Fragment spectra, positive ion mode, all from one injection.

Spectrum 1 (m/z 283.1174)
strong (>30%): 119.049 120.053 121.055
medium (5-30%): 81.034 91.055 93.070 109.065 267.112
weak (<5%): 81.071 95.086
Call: Ion C14H19O6+, likely [M+H]+ of C14H18O6; structure open. Class: Benzene and substituted derivatives. Estimated probability 0.87. Eluted at 10.4 min.
Assigned peaks: 119.049 C8H7O+; 109.065 C7H9O+; 95.086 C7H11+; 93.070 C7H9+; 91.055 C7H7+; 81.071 C6H9+; 81.034 C5H5O+

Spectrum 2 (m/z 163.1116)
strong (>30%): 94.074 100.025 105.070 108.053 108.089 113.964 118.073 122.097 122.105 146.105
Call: Ion C11H15O+, likely [M+H]+ of C11H14O; structure open. Much of the strong signal is not assigned to this ion. Eluted at 10.4 min.

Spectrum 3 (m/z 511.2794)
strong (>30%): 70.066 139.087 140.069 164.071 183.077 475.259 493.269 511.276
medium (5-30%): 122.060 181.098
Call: Precursor loses H2O to 493.269, 2 H2O to 475.259. Ranked ion formulas (unconfirmed): C29H39N2O6+ 0.70. Assuming C29H39N2O6+: fragments: 493.269 C29H37N2O5+, 475.259 C29H35N2O4+, 183.077 C8H11N2O3+, 181.098 C9H13N2O2+, 164.071 C9H10NO2+, 139.087 C7H11N2O+, 122.060 C7H8NO+, 70.066 C4H8N+. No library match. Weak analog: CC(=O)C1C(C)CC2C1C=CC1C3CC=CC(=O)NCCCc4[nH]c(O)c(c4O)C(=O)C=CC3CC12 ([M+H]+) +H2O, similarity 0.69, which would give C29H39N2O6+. Eluted at 10.2 min.

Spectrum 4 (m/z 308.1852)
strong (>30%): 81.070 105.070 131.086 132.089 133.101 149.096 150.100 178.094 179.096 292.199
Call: [M+H]+ of C17H25NO4; a weak lead is C-7-methyl substituted CFA-Ile, CCC(C)C(NC(=O)C1=CC(C)CC2C(=O)CCC12)C(=O)O or something close to it. Estimated probability 0.67. Eluted at 10.2 min.
Candidates for C17H25NO4 [M+H]+, with the chance of each: 0.12 C-7-methyl substituted CFA-Ile, CCC(C)C(NC(=O)C1=CC(C)CC2C(=O)CCC12)C(=O)O; 0.88 something else
Assigned peaks: 149.096 C10H13O+; 133.101 C10H13+; 131.086 C10H11+; 105.070 C8H9+; 81.070 C6H9+

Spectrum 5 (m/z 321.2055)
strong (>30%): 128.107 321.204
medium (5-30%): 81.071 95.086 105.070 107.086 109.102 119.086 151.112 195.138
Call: Low-mass fragments fit 151.112 C10H15O+, 128.107 C7H14NO+, 119.086 C9H11+, 109.102 C8H13+, 107.086 C8H11+, 105.070 C8H9+, 95.086 C7H11+, 81.071 C6H9+. No confident formula. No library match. Eluted at 10.3 min.

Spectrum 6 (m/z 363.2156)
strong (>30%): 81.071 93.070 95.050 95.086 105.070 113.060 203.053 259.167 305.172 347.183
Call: Low-mass fragments fit 113.060 C6H9O2+, 105.070 C8H9+, 95.086 C7H11+, 95.050 C6H7O+, 93.070 C7H9+, 81.071 C6H9+. No confident formula. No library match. Eluted at 10.2 min.

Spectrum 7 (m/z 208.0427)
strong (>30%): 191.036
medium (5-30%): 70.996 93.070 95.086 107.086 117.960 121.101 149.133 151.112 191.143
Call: Best ion formula, uncertain: C10H10NO2S+. This spectrum alone may not be enough to confirm it. Much of the strong signal is not assigned to this ion. Eluted at 10.2 min.

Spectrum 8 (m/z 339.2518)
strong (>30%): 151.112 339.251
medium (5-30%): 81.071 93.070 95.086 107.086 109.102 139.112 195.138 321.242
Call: Precursor loses H2O to 321.242. Low-mass fragments fit 151.112 C10H15O+, 139.112 C9H15O+, 109.102 C8H13+, 107.086 C8H11+, 95.086 C7H11+, 93.070 C7H9+, 81.071 C6H9+. No confident formula. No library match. Eluted at 10.3 min.

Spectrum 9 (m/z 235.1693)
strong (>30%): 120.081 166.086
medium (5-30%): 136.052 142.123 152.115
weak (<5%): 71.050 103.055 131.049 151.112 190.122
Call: No confident formula. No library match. Eluted at 10.1 min.

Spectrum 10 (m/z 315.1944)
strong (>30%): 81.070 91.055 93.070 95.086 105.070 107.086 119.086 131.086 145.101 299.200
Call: Low-mass fragments fit 145.101 C11H13+, 131.086 C10H11+, 119.086 C9H11+, 107.086 C8H11+, 105.070 C8H9+, 95.086 C7H11+, 93.070 C7H9+, 91.055 C7H7+, 81.070 C6H9+. Commonly read as 91.055 (benzyl or tropylium), though other structures fit. No confident formula. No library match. Eluted at 10.3 min.

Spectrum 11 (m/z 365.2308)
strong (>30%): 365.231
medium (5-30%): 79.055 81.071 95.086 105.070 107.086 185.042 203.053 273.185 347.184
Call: Low-mass fragments fit 107.086 C8H11+, 105.070 C8H9+, 95.086 C7H11+, 81.071 C6H9+, 79.055 C6H7+. No confident formula. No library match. Eluted at 10.2 min.

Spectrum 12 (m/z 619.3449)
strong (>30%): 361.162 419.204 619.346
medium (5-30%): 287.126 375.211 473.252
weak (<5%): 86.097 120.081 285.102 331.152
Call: Ion C32H52NaO10+, likely [M+Na]+ of C32H52O10; structure open. Estimated probability 0.89. Eluted at 10.2 min.
Assigned peaks: 619.346 C32H52NaO10+ (precursor); 473.252 C25H38NaO7+; 419.204 C21H32NaO7+; 361.162 C18H26NaO6+; 287.126 C15H20NaO4+

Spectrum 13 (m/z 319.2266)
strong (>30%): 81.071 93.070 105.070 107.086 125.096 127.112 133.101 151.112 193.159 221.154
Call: Low-mass fragments fit 151.112 C10H15O+, 133.101 C10H13+, 127.112 C8H15O+, 125.096 C8H13O+, 107.086 C8H11+, 105.070 C8H9+, 93.070 C7H9+, 81.071 C6H9+. No confident formula. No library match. Eluted at 10.2 min.

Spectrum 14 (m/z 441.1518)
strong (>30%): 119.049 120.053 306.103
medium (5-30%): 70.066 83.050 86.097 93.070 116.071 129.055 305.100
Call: Low-mass fragments fit 129.055 C6H9O3+, 116.071 C5H10NO2+, 93.070 C7H9+, 86.097 C5H12N+, 83.050 C5H7O+. No confident formula. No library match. Eluted at 10.3 min.

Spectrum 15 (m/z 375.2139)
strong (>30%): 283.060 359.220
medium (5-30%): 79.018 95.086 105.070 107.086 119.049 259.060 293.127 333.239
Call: Best ion formula, uncertain: C20H32NaO5+. Much of the strong signal is not assigned to this ion. Eluted at 10.3 min.

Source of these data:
This injection: run type: blank
Dataset: Streptomyces clavuligerus Lab
Tags: Specialized metabolites
